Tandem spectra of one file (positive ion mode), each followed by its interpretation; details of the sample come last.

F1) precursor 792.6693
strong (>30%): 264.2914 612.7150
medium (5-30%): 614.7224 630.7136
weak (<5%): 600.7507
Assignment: The ion is C48H90NO7+. A better scan would help confirm this. Some main peaks are unassigned, so the spectrum may be mixed. RT = 3663 s

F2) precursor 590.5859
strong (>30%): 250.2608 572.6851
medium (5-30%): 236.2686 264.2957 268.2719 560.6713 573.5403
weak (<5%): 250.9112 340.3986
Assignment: Tentative composition C39H76NO2+. A better scan would help confirm this. Some main peaks are unassigned, so the spectrum may be mixed. RT = 3762 s

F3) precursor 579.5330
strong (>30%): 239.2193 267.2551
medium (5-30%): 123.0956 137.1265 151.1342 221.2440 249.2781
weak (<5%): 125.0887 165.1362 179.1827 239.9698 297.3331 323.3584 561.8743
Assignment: The ion is C37H71O4+. A better scan would help confirm this. RT = 3781 s

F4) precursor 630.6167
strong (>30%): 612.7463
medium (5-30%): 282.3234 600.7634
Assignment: The ion is C42H80NO2+. A better scan would help confirm this. Some main peaks are unassigned, so the spectrum may be mixed. RT = 3667 s

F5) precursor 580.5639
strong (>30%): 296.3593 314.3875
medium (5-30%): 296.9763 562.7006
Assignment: The ion is C37H74NO3+. A better scan would help confirm this. Some main peaks are unassigned, so the spectrum may be mixed. RT = 3736 s

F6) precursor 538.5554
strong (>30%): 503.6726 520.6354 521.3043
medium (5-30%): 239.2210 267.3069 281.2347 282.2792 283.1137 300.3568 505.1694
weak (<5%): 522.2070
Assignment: Tentative composition C35H72NO2+. A better scan would help confirm this. Some main peaks are unassigned, so the spectrum may be mixed. RT = 3713 s

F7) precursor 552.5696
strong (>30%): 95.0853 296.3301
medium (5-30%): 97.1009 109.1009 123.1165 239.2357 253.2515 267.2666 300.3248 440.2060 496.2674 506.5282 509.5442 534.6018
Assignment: Tentative composition C36H74NO2+. A better scan would help confirm this. RT = 3750 s.
Assigned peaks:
- 95.0853: C7H11+
- 97.1009: C7H13+
- 109.1009: C8H13+
- 123.1165: C9H15+
- 239.2357: C16H31O+
- 253.2515: C17H33O+
- 267.2666: C18H35O+
- 296.3301: C20H42N+
- 300.3248: C19H42NO+
- 506.5282: C34H68NO+ loss of C2H6O

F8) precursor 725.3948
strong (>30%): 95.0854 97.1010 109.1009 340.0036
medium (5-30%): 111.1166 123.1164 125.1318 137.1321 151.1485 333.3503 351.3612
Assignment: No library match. Formula: undetermined. Small ions: 151.1485 C11H19+, 137.1321 C10H17+, 125.1318 C9H17+, 123.1164 C9H15+, 111.1166 C8H15+, 109.1009 C8H13+, 97.1010 C7H13+, 95.0854 C7H11+. RT = 3703 s

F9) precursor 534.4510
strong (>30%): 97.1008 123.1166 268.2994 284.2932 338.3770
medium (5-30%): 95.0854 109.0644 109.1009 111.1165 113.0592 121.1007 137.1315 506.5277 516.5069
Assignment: Tentative composition C33H60NO4+. RT = 3763 s.
Assigned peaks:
- 95.0854: C7H11+
- 97.1008: C7H13+
- 109.0644: C7H9O+
- 109.1009: C8H13+
- 111.1165: C8H15+
- 113.0592: C6H9O2+
- 121.1007: C9H13+
- 123.1166: C9H15+
- 137.1315: C10H17+
- 268.2994: C18H38N+
- 284.2932: C18H38NO+
- 338.3770: C23H48N+

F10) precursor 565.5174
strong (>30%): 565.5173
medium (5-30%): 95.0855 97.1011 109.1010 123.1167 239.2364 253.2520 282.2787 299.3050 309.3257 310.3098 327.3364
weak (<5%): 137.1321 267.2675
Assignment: Tentative composition C36H69O4+. RT = 3729 s.
Assigned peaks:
- 95.0855: C7H11+
- 97.1011: C7H13+
- 109.1010: C8H13+
- 123.1167: C9H15+
- 137.1321: C10H17+
- 239.2364: C16H31O+
- 253.2520: C17H33O+
- 267.2675: C18H35O+
- 565.5173: C36H69O4+ precursor

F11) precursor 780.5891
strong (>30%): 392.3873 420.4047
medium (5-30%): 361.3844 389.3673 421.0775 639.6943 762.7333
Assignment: The ion is C45H83NO7P+. A better scan would help confirm this. Some main peaks are unassigned, so the spectrum may be mixed. RT = 3698 s

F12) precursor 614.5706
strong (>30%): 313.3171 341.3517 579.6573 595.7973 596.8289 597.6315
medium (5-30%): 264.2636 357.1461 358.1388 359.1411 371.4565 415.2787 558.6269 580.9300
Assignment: Tentative composition C37H76NO5+. A better scan would help confirm this. Some main peaks are unassigned, so the spectrum may be mixed. RT = 3776 s

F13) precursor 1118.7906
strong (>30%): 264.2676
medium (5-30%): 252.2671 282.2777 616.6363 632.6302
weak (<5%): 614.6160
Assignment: [M+H-H2O]+ of C60H113NO18; a weak lead is CCCCCCCCCCCCCC=CC(O)C(COC1OC(CO)C(OC2OC(CO)C(OC3OC(CO)C(O)C(O)C3O)C(O)C2O)C(O)C1O)NC(=O)CCCCCCCCCCCCCCCCCCCCCCC or something close to it. Likely class: Sphingolipids. RT = 3691 s.
Assigned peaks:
- 252.2671: C17H34N+
- 264.2676: C18H34N+
- 282.2777: C18H36NO+
- 616.6363: C42H82NO+
- 632.6302: C42H82NO2+
Structure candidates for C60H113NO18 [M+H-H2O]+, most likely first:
- CCCCCCCCCCCCCC=CC(O)C(COC1OC(CO)C(OC2OC(CO)C(OC3OC(CO)C(O)C(O)C3O)C(O)C2O)C(O)C1O)NC(=O)CCCCCCCCCCCCCCCCCCCCCCC (15%)
- CCCCCCCCCCCCCC=CC(O)C(COC1OC(CO)C(O)C(OC2OC(CO)C(O)C(O)C2O)C1OC1OC(CO)C(O)C(O)C1O)NC(=O)CCCCCCCCCCCCCCCCCCCCCCC (7%)
- CCCCCCCCCCCCCC=CC(O)C(COC1OC(COC2OC(CO)C(OC3OC(CO)C(O)C(O)C3O)C(O)C2O)C(O)C(O)C1O)NC(=O)CCCCCCCCCCCCCCCCCCCCCCC (6%)
- iGb3Cer d18:1/24:0, CCCCCCCCCCCCCC=CC(O)C(COC1OC(CO)C(OC2OC(CO)C(O)C(OC3OC(CO)C(O)C(O)C3O)C2O)C(O)C1O)NC(=O)CCCCCCCCCCCCCCCCCCCCCCC (6%)
- none of these (66%)

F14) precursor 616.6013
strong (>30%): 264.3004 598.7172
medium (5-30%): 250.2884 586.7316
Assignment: The ion is C41H78NO2+. A better scan would help confirm this. Some main peaks are unassigned, so the spectrum may be mixed. RT = 3754 s

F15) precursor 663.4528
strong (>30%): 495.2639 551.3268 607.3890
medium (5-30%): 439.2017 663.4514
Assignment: [M+H]+ of C42H63O4P; probably Tris(2,4-di-tert-butylphenyl)phosphate, CC(C)(C)c1ccc(OP(=O)(Oc2ccc(C(C)(C)C)cc2C(C)(C)C)Oc2ccc(C(C)(C)C)cc2C(C)(C)C)c(C(C)(C)C)c1 or a near isomer. Likely class: Organic phosphoric acids and derivatives. RT = 3683 s.
Assigned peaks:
- 439.2017: C26H32O4P+
- 495.2639: C30H40O4P+
- 551.3268: C34H48O4P+
- 607.3890: C38H56O4P+ loss of C4H8
- 663.4514: C42H64O4P+ precursor
Structure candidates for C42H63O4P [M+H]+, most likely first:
- Tris(2,4-di-tert-butylphenyl)phosphate, CC(C)(C)c1ccc(OP(=O)(Oc2ccc(C(C)(C)C)cc2C(C)(C)C)Oc2ccc(C(C)(C)C)cc2C(C)(C)C)c(C(C)(C)C)c1 (40%)
- tris(3,5-ditert-butylphenyl) phosphate, CC(C)(C)c1cc(OP(=O)(Oc2cc(C(C)(C)C)cc(C(C)(C)C)c2)Oc2cc(C(C)(C)C)cc(C(C)(C)C)c2)cc(C(C)(C)C)c1 (4%)
- none of these (56%)

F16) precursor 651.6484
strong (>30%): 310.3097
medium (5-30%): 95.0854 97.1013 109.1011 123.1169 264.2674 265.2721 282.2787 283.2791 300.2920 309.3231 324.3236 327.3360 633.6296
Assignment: Likely inorganic or metal-containing ion. A better scan would help confirm this. RT = 3757 s

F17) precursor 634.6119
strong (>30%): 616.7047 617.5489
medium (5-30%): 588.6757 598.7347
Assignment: The ion is C41H80NO3+. A better scan would help confirm this. Some main peaks are unassigned, so the spectrum may be mixed. RT = 3757 s

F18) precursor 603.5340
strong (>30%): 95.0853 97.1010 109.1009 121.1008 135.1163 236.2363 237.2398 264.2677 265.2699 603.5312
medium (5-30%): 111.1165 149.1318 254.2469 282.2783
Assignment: The ion is C39H71O4+. Some main peaks are unassigned, so the spectrum may be mixed. RT = 3692 s

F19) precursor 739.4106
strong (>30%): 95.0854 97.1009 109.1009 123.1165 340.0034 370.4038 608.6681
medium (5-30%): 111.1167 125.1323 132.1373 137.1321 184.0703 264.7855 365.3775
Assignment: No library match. Formula: undetermined. Small ions: 137.1321 C10H17+, 132.1373 C7H18NO+, 125.1323 C9H17+, 123.1165 C9H15+, 111.1167 C8H15+, 109.1009 C8H13+, 97.1009 C7H13+, 95.0854 C7H11+. RT = 3781 s

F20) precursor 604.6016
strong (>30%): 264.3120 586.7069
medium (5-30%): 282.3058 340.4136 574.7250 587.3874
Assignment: The ion is C40H78NO2+. A better scan would help confirm this. Some main peaks are unassigned, so the spectrum may be mixed. RT = 3668 s

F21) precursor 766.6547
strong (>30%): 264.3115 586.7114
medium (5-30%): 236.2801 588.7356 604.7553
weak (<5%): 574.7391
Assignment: The ion is C46H88NO7+. A better scan would help confirm this. Some main peaks are unassigned, so the spectrum may be mixed. RT = 3686 s

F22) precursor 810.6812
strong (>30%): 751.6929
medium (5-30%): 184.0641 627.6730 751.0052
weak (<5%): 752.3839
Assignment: Tentative composition C48H92NO8+. Some main peaks are unassigned, so the spectrum may be mixed. RT = 3715 s

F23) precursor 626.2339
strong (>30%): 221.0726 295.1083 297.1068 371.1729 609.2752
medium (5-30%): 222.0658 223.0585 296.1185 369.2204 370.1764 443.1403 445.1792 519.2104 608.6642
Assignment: Likely siloxane background ion. A better scan would help confirm this. RT = 3673 s

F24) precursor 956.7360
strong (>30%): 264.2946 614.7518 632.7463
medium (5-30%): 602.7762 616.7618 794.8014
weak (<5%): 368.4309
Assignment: The ion is C54H102NO12+. A better scan would help confirm this. RT = 3733 s

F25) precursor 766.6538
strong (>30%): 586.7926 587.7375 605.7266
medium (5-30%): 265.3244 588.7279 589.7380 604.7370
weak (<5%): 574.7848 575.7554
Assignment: The ion is C46H88NO7+. A better scan would help confirm this. Some main peaks are unassigned, so the spectrum may be mixed. RT = 3666 s

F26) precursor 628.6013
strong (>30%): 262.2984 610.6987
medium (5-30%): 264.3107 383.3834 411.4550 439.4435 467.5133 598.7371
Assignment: The ion is C42H78NO2+. A better scan would help confirm this. Some main peaks are unassigned, so the spectrum may be mixed. RT = 3721 s

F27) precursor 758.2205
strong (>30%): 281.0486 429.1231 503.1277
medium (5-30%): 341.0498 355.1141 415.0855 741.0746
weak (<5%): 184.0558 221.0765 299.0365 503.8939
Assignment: Likely siloxane background ion. A better scan would help confirm this. RT = 3769 s

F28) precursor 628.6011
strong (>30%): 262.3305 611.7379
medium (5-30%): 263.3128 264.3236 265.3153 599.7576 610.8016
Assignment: The ion is C42H78NO2+. A better scan would help confirm this. Some main peaks are unassigned, so the spectrum may be mixed. RT = 3716 s

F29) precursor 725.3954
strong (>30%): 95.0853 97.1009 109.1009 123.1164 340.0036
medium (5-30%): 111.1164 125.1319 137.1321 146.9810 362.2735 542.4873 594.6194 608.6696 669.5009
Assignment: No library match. Formula: undetermined. Small ions: 137.1321 C10H17+, 125.1319 C9H17+, 123.1164 C9H15+, 111.1164 C8H15+, 109.1009 C8H13+, 97.1009 C7H13+, 95.0853 C7H11+. RT = 3768 s

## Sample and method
Source: Homo sapiens
MS platform: LTQ Orbitrap Velos
Sample: material: primary lung fibroblasts; time: 48 h; treatment: icMERS-CoV infection; method: lipidomics LC-MS/MS, HSST3 column, positive mode
Data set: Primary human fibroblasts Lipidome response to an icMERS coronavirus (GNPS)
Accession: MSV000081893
